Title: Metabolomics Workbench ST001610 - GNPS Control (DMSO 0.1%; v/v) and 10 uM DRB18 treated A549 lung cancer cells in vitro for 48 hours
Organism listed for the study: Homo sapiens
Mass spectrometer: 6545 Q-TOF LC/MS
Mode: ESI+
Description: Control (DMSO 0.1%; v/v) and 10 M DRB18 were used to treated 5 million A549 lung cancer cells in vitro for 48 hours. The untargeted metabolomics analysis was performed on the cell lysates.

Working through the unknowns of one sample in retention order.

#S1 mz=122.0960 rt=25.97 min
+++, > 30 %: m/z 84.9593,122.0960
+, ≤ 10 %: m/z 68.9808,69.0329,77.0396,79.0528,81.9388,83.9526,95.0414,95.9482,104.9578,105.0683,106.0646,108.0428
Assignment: Tentative composition C8H12N+.

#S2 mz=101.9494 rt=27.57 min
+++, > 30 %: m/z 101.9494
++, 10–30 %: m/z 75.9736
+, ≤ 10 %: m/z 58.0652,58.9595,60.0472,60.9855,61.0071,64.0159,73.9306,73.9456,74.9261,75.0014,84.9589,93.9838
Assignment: Reads as inorganic or metal-containing ion.

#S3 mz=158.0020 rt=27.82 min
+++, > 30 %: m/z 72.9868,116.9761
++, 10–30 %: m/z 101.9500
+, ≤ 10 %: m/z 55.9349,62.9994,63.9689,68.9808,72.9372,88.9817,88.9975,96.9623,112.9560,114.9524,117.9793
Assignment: Reads as inorganic or metal-containing ion.

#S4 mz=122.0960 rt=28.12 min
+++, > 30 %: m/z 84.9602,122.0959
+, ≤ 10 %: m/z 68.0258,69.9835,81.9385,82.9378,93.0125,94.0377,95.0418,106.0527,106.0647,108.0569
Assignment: Tentative composition C8H12N+.

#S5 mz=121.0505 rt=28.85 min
+++, > 30 %: m/z 121.0509 [C5H5N4+ (precursor)]
++, 10–30 %: m/z 94.0395 [C4H4N3+ loss of HCN]
+, ≤ 10 %: m/z 60.9855,94.0647,106.0003
Assignment: [M+H]+ of C5H4N4; best candidate, uncertain: Purine, c1ncc2nc[nH]c2n1.
Possible structures for C5H4N4 [M+H]+ (probability): Purine, c1ncc2nc[nH]c2n1 0.60 | 2H-imidazo[4,5-b]pyrazine, c1cnc2c(n1)=NCN=2 0.03 | not listed 0.37

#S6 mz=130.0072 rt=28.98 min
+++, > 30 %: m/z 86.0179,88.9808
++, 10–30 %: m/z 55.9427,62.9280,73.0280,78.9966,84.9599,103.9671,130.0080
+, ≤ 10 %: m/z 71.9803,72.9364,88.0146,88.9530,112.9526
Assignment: Precursor loses CO2 to 86.0179.

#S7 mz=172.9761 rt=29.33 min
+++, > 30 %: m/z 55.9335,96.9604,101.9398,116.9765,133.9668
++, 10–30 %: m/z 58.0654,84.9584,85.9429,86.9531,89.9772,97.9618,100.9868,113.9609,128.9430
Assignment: Reads as inorganic or metal-containing ion.

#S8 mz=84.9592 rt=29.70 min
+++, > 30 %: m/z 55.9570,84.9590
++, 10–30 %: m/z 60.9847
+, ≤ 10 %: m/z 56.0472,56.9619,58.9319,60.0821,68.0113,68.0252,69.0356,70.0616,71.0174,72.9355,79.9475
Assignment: Reads as inorganic or metal-containing ion.

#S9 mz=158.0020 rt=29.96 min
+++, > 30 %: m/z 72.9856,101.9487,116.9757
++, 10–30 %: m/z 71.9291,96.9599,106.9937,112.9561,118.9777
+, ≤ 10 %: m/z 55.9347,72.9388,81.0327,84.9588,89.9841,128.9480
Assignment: Reads as inorganic or metal-containing ion.

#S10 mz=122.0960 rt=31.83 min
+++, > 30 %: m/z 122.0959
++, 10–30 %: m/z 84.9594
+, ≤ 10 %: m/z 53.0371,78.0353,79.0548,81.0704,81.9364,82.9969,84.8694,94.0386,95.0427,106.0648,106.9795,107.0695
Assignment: Tentative composition C8H12N+.
